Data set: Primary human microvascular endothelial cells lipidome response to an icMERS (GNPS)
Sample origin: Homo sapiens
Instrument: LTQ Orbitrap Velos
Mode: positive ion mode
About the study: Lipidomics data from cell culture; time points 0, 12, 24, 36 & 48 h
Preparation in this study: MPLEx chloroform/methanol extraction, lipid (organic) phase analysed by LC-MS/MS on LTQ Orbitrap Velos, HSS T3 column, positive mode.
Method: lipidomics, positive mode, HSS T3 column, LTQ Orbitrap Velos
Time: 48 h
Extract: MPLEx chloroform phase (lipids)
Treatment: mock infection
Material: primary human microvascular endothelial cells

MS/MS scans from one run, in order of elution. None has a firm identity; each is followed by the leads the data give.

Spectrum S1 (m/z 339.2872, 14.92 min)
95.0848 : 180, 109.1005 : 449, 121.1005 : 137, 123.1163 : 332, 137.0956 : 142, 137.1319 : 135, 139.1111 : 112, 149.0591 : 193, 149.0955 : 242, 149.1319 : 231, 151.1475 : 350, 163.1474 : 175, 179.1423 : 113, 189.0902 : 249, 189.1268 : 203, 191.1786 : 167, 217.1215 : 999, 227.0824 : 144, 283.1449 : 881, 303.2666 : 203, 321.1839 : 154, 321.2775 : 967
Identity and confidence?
Composition C21H39O3+; not identified further.

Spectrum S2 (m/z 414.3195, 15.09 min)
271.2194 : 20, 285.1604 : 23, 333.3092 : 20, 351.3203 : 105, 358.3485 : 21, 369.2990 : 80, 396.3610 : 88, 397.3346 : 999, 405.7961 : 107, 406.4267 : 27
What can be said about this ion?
Ion formula probably C23H44NO5+. A better scan would help confirm this. Some main peaks are unassigned, so the spectrum may be mixed.

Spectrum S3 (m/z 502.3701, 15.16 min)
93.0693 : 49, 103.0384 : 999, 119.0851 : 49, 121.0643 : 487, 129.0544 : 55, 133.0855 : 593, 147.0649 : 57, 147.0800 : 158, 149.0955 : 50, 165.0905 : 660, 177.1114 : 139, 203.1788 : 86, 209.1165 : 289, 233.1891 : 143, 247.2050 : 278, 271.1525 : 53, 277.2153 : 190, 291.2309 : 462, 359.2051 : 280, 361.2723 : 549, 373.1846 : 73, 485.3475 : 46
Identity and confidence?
[M+NH4]+ of C27H48O7; a weak lead is CCCCCCCCCc1ccc(OCCOCCOCCOCCOCCOCCO)cc1 or something close to it.
Possible structures for C27H48O7 [M+NH4]+ (probability): 0.21 CCCCCCCCCc1ccc(OCCOCCOCCOCCOCCOCCO)cc1; 0.09 CCCCCCC(C)(C)c1ccc(OCCOCCOCCOCCOCCOCCO)cc1; 0.70 not listed

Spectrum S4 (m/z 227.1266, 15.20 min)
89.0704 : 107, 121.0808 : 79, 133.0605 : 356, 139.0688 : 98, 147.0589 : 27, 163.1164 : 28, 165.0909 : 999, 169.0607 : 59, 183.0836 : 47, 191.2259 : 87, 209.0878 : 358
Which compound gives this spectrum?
Ion formula probably C12H19O4+.

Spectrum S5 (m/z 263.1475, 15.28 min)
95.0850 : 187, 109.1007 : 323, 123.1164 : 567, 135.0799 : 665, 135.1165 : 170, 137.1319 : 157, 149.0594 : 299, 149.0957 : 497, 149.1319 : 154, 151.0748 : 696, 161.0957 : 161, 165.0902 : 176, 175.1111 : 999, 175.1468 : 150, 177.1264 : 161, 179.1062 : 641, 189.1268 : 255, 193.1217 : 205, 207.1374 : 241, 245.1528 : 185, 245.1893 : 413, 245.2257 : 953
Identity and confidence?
Small ions: 149.0957 C10H13O+, 135.0799 C9H11O+, 123.1164 C9H15+, 109.1007 C8H13+, 95.0850 C7H11+.

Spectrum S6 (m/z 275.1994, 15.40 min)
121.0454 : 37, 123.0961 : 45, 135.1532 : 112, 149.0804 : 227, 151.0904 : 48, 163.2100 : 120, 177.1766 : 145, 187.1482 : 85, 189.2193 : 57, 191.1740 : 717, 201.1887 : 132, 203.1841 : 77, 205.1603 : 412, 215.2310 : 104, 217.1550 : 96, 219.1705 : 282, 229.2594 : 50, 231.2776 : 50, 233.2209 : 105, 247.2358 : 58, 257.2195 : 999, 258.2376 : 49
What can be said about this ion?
Composition C18H27O2+; not identified further. A better scan would help confirm this. Some main peaks are unassigned, so the spectrum may be mixed.

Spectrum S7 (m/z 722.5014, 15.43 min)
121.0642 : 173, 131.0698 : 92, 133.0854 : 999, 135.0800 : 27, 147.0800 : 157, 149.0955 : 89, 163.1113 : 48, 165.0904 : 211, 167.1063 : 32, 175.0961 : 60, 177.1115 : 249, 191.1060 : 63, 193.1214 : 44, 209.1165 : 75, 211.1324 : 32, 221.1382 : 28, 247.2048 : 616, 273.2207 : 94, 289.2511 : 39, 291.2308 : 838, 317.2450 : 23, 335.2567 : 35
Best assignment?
[M+NH4]+ of C37H68O12; a weak lead is CCCCCCCCCc1ccc(OCCOCCOCCOCCOCCOCCOCCOCCOCCOCCOCCO)cc1 or something close to it.
Possible structures for C37H68O12 [M+NH4]+ (probability): 0.39 CCCCCCCCCc1ccc(OCCOCCOCCOCCOCCOCCOCCOCCOCCOCCOCCO)cc1; 0.05 CCCCCCC(C)(C)c1ccc(OCCOCCOCCOCCOCCOCCOCCOCCOCCOCCOCCO)cc1; 0.05 CCC(C)CCC(CC)c1ccc(OCCOCCOCCOCCOCCOCCOCCOCCOCCOCCOCCO)cc1; 0.04 CCCCCC(C)(CC)c1ccc(OCCOCCOCCOCCOCCOCCOCCOCCOCCOCCOCCO)cc1; 0.47 not listed

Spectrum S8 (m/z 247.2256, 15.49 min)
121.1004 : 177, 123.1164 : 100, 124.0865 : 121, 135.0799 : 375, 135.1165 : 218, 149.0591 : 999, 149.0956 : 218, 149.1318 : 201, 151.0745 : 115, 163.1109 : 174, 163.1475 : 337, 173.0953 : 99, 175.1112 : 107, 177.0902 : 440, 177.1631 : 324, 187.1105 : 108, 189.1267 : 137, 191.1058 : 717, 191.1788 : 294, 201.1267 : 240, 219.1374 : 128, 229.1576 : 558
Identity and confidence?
Ion formula probably C14H31O3+. This spectrum alone may not be enough to confirm it.

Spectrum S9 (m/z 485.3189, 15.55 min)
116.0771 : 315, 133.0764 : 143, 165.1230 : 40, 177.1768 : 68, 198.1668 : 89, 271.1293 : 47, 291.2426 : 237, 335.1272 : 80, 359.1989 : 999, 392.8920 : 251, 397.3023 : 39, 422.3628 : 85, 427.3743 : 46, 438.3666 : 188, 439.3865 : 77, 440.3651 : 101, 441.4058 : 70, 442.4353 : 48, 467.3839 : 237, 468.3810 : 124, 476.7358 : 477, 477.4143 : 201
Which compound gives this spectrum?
Ion formula probably C25H45N2O7+. A better scan would help confirm this. Some main peaks are unassigned, so the spectrum may be mixed.

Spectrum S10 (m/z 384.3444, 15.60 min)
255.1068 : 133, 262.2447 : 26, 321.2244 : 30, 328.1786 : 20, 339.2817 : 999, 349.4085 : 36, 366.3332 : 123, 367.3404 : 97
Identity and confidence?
Ion formula probably C23H46NO3+. Some main peaks are unassigned, so the spectrum may be mixed.

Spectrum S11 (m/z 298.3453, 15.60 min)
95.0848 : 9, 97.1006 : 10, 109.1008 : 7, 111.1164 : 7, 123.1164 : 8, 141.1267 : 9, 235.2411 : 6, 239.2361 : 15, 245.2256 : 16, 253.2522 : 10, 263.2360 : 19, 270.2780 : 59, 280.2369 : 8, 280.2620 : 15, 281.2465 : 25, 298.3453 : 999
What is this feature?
Composition C20H44N+; not identified further.

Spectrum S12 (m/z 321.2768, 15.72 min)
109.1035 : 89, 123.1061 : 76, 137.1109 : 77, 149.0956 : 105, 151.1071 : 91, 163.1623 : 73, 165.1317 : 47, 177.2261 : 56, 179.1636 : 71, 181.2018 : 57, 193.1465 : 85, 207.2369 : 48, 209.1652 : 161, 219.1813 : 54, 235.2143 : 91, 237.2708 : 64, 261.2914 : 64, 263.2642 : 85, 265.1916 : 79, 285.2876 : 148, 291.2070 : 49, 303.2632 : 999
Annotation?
Small ions: 149.0956 C10H13O+.

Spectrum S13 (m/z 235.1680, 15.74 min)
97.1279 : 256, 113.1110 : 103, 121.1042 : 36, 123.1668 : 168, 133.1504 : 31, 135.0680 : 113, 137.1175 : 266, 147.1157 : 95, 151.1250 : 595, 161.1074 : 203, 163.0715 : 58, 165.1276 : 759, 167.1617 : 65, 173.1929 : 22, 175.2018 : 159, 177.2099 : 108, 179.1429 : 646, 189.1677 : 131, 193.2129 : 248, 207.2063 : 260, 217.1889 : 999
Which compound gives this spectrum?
Ion formula probably C15H23O2+. Some main peaks are unassigned, so the spectrum may be mixed.

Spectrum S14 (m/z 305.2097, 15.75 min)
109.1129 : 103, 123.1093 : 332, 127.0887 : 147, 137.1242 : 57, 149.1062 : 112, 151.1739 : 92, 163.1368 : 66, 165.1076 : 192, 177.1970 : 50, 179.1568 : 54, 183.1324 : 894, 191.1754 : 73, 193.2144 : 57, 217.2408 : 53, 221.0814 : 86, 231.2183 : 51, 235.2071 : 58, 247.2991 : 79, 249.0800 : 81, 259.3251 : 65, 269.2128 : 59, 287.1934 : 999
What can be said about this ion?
Ion formula probably C19H29O3+. Some main peaks are unassigned, so the spectrum may be mixed.

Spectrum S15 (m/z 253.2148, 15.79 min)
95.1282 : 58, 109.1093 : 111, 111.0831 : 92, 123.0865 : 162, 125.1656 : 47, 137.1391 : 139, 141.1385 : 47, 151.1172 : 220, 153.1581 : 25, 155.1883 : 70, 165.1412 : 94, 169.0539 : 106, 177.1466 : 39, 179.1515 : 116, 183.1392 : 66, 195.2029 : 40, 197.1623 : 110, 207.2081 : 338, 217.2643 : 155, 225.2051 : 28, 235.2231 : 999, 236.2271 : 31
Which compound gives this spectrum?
Composition C16H29O2+; not identified further. A better scan would help confirm this. Some main peaks are unassigned, so the spectrum may be mixed.

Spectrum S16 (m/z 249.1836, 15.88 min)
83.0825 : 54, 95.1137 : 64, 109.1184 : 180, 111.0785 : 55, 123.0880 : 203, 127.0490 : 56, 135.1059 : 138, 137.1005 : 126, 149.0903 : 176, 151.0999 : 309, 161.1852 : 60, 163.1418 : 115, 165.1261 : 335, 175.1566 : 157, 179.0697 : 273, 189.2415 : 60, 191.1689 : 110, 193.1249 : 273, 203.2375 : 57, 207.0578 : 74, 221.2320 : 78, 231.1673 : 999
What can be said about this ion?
Ion formula probably C16H25O2+. Some main peaks are unassigned, so the spectrum may be mixed.

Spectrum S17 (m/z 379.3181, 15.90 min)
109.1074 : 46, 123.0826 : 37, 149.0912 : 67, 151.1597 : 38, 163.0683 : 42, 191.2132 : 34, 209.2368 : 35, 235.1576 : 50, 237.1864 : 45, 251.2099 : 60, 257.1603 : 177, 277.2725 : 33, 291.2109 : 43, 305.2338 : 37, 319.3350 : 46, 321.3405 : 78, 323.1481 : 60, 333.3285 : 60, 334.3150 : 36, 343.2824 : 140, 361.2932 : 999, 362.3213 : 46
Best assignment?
Composition C24H43O3+; not identified further. A better scan would help confirm this. Some main peaks are unassigned, so the spectrum may be mixed.

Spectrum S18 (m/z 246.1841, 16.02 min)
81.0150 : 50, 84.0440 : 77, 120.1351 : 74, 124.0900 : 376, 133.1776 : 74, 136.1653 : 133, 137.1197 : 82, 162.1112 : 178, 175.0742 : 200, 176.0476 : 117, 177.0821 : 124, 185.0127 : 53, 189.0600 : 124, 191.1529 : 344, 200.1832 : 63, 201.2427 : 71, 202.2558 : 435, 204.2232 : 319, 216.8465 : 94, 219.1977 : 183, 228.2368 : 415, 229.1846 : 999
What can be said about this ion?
Ion formula probably C16H24NO+.

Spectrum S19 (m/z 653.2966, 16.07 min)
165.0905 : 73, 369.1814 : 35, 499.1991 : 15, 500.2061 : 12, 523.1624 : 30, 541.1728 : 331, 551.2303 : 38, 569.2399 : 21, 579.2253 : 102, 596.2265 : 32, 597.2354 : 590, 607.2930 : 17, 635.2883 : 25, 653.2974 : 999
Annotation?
Formula candidates: C29H49O16+ (score 0.83, explains 91%); C34H45N4O7S+ (score 0.12, explains 98%). If right, neutral C29H48O16, [M+H]+. Neutral losses: C4H8 to 597.2354.

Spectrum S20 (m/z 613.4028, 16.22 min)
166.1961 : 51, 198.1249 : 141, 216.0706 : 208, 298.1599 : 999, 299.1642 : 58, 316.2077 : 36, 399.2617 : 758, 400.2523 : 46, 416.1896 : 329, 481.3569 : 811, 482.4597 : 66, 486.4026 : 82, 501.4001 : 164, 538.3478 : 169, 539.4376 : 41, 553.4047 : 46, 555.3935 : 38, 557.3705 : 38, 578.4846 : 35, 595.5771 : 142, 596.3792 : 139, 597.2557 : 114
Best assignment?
Ion C32H57N2O9+, likely [M+H]+ of C32H56N2O9; structure open. A better scan would help confirm this.

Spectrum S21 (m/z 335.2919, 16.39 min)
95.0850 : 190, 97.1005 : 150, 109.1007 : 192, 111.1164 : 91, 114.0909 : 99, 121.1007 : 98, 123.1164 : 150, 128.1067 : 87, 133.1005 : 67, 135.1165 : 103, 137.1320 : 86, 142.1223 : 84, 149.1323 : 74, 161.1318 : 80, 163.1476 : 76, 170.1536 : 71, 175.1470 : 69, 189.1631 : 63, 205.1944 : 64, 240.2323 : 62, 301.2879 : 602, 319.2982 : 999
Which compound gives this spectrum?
Ion C22H39O2+, likely [M+H]+ of C22H38O2; structure open.

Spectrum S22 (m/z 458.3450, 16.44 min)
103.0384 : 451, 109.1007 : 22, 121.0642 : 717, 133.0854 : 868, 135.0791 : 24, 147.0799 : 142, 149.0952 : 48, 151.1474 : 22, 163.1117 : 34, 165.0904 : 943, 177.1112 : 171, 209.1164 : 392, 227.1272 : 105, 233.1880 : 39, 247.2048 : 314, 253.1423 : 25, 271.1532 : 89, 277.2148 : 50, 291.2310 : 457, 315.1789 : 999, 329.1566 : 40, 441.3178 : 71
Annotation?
[M+NH4]+ of C25H44O6; a weak lead is CCCCCCC(C)(C)c1ccc(OCCOCCOCCOCCOCCO)cc1 or something close to it. Likely class: Benzene and substituted derivatives.
Possible structures for C25H44O6 [M+NH4]+ (probability): 0.39 CCCCCCC(C)(C)c1ccc(OCCOCCOCCOCCOCCO)cc1; 0.16 CCCCCCCCCc1ccc(OCCOCCOCCOCCOCCO)cc1; 0.45 not listed
